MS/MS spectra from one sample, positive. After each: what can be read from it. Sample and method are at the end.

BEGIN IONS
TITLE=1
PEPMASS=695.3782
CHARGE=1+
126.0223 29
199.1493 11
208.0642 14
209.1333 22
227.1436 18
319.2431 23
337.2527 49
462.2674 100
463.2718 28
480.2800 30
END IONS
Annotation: The ion is C32H59N2O12S+. RT 3.4 min.
Peak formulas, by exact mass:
- m/z 480.2800 C22H42NO10+
- m/z 227.1436 C16H19O+
- m/z 209.1333 C16H17+
- m/z 208.0642 C7H14NO4S+
- m/z 199.1493 C15H19+
- m/z 126.0223 C2H8NO3S+

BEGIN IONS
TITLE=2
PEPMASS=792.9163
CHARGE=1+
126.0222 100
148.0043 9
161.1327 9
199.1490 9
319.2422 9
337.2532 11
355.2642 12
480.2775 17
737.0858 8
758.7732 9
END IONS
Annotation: Small ions: 161.1327 C12H17+. RT 3.4 min.

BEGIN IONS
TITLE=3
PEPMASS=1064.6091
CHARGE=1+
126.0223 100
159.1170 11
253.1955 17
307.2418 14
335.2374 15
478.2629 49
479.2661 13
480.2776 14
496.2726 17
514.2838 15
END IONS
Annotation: Small ions: 159.1170 C12H15+. RT 3.4 min.

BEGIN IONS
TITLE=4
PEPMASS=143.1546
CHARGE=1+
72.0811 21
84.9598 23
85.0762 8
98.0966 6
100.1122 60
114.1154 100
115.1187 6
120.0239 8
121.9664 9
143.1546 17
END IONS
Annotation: C8H19N2+; most likely C8H18N2 as [M+H]+. No structure assigned. RT 3.4 min.
Peak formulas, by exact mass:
- m/z 143.1546 C8H19N2+ (precursor)
- m/z 100.1122 C6H14N+ loss of C2H5N
- m/z 98.0966 C6H12N+ loss of C2H7N
- m/z 85.0762 C4H9N2+ loss of C4H10
- m/z 72.0811 C4H10N+ loss of C4H9N

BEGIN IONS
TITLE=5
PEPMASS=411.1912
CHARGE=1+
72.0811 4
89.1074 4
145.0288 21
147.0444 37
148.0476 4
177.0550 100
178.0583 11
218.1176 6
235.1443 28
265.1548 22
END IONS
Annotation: [M+H]+ of C23H26N2O5, probably COc1cc(C=CC(=O)NCCCCNC(=O)C=Cc2ccc(O)cc2)ccc1O. RT 3.4 min.
Chance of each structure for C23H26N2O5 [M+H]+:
- COc1cc(C=CC(=O)NCCCCNC(=O)C=Cc2ccc(O)cc2)ccc1O 72%
- Coumaroyl feruloylputrescine, COc1cc(C=CC(=O)N(CCCCN)C(=O)C=Cc2ccc(O)cc2)ccc1O 4%
- not listed 24%
Peak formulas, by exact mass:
- m/z 265.1548 C14H21N2O3+
- m/z 235.1443 C13H19N2O2+
- m/z 218.1176 C13H16NO2+
- m/z 177.0550 C10H9O3+ feruloyl acylium
- m/z 147.0444 C9H7O2+ coumaroyl acylium
- m/z 145.0288 C9H5O2+
- m/z 89.1074 C4H13N2+
- m/z 72.0811 C4H10N+

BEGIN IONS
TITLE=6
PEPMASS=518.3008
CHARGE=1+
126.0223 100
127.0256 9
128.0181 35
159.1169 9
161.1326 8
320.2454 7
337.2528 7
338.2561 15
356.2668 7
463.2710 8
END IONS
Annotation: Small ions: 161.1326 C12H17+, 159.1169 C12H15+. RT 3.3 min.

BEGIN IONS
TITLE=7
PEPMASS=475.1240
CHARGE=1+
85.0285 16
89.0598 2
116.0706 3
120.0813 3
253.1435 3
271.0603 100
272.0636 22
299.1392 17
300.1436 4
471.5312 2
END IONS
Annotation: [M+H]+ of C23H22O11; a weak lead is Apigenin 7-O-(6''-O-acetylglucoside), CC(=O)OCC1OC(Oc2cc(O)c3c(=O)cc(-c4ccc(O)cc4)oc3c2)C(O)C(O)C1O or something close to it. RT 3.4 min.
Peak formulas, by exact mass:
- m/z 271.0603 C15H11O5+
- m/z 85.0285 C4H5O2+

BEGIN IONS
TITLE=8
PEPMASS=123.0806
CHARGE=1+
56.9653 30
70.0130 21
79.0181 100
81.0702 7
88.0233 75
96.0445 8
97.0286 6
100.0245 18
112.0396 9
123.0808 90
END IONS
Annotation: The ion is C8H11O+. Possibly formed in the source. RT 3.4 min.

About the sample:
Source: Mus musculus
MS platform: Q Exactive
Study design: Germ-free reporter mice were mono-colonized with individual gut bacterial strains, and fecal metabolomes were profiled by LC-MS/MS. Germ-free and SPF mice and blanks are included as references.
Sample: treatment: mono-colonized with Prevotella bivia; material: feces
Title: Mono-Colonized GF Reporter Mice
MassIVE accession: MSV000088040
